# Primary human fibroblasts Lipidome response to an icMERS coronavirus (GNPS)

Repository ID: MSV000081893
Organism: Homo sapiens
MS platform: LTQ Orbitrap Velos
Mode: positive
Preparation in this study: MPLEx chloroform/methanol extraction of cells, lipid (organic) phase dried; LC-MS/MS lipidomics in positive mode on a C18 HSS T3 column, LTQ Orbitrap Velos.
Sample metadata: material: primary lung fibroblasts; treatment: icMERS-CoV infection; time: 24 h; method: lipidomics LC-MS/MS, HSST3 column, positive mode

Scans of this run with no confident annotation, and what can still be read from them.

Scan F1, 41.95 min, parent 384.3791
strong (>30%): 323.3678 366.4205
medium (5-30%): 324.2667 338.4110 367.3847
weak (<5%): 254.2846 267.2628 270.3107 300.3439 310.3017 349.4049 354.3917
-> Ion formula C24H50NO2+; adduct and structure open. This scan alone may not settle the call. Confidence 0.97.

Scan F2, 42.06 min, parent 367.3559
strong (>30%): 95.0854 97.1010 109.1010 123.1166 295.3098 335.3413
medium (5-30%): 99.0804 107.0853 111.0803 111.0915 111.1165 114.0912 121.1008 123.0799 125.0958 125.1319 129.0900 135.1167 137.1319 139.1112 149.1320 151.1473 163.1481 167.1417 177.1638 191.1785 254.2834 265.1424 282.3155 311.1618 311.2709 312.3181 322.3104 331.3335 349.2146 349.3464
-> Precursor loses H2O to 349.3464. Peaks explained: 123.1166 C9H15+, 109.1010 C8H13+, 95.0854 C7H11+. Likely formula C24H46O2 ([M+H]+, ion C24H47O2+). Confidence 0.80.

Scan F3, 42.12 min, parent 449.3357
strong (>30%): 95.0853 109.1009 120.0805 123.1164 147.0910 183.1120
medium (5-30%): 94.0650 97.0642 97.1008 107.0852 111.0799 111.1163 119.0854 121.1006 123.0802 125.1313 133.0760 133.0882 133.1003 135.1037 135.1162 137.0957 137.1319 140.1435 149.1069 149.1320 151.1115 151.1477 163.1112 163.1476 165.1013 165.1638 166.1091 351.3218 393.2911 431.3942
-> Fragments with one fitting formula: 123.1164 C9H15+, 120.0805 C8H10N+, 109.1009 C8H13+. Candidate ion formulas, none certain: C26H45N2O4+, score 0.38.

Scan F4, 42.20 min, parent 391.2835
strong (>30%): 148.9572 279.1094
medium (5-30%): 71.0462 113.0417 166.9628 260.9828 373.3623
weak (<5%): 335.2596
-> Ion formula C24H39O4+; adduct and structure open. This scan alone may not settle the call. Much of the strong signal is not assigned to this ion.

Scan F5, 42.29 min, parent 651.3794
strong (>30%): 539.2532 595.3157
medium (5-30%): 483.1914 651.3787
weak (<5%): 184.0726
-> Precursor loses C4H8 to 595.3157. Candidate ion formulas, none certain: C39H56O6P+, score 0.17.

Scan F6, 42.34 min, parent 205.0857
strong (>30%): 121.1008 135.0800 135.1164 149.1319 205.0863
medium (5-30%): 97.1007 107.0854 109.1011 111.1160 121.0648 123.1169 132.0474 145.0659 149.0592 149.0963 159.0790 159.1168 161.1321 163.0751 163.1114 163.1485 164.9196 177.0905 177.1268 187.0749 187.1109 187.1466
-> Precursor loses H2O to 187.0749, CO to 177.0905, C2H2O to 163.0751, C2H4O2 to 145.0659. Ion formula C12H13O3+; adduct and structure open.

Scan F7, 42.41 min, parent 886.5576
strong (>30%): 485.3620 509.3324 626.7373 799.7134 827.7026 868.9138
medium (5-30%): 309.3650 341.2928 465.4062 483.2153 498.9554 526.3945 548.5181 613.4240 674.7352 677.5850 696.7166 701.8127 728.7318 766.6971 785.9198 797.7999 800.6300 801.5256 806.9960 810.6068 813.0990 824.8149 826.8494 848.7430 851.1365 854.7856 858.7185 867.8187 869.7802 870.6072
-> Best ion formula, uncertain: C50H81NO10P+. Another ion of the same compound would help confirm this.

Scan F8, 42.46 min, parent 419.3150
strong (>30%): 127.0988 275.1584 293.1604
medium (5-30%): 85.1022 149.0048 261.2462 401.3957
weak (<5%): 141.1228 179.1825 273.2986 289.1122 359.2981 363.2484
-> Best ion formula, uncertain: C26H43O4+. Much of the strong signal is not assigned to this ion.
